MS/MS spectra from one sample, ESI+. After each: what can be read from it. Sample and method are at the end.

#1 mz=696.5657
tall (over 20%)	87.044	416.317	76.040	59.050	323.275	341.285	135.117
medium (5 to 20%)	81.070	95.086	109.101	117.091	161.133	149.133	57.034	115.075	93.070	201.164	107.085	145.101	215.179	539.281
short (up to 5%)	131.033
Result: Low-mass fragments fit 161.133 C12H17+, 149.133 C11H17+, 145.101 C11H13+, 135.117 C10H15+, 109.101 C8H13+, 107.085 C8H11+, 95.086 C7H11+, 93.070 C7H9+, 87.044 C4H7O2+, 81.070 C6H9+, 76.040 C2H6NO2+, 59.050 C3H7O+, 57.034 C3H5O+. RT 452 s.

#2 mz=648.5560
tall (over 20%)	81.070 [C6H9+]	95.086 [C7H11+]	109.101 [C8H13+]	67.055 [C5H7+]	121.101	93.070 [C7H9+]	133.101 [C10H13+]	83.086 [C6H11+]	107.086 [C8H11+]	97.101 [C7H13+]	135.117 [C10H15+]	69.070 [C5H9+]	123.117 [C9H15+]	119.086 [C9H11+]	71.086 [C5H11+]	125.096 [C8H13O+]	147.117 [C11H15+]	173.133 [C13H17+]	131.085 [C10H11+]	613.519 [C40H69O4+ (H2O + NH3 lost)]	307.263 [C20H35O2+]	173.117 [C9H17O3+]
Result: Ion formula probably C40H74NO5+. (p = 0.74). RT 454 s.

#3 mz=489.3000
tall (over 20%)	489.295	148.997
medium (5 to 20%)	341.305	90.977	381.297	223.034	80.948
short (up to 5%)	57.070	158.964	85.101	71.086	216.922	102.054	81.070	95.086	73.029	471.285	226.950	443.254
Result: Low-mass fragments fit 102.054 C4H8NO2+, 85.101 C6H13+, 81.070 C6H9+, 71.086 C5H11+, 57.070 C4H9+. RT 460 s.

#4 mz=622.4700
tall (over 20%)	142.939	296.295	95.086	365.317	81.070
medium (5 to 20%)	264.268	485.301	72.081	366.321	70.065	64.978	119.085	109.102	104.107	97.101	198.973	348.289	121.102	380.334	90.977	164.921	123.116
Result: Low-mass fragments fit 119.085 C9H11+, 109.102 C8H13+, 104.107 C5H14NO+, 97.101 C7H13+, 95.086 C7H11+, 81.070 C6H9+, 72.081 C4H10N+, 70.065 C4H8N+. RT 461 s.

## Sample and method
Species: Homo sapiens
Mass spectrometer: Q Exactive
Preparation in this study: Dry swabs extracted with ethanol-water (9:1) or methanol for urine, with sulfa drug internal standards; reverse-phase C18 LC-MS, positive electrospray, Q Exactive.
Material: feces
Method: C18 positive ESI, Q Exactive
Clinical group: healthy
Extract: ethanol-water (9:1)
Dataset: Amerindians UrbanizationGradient
Accession: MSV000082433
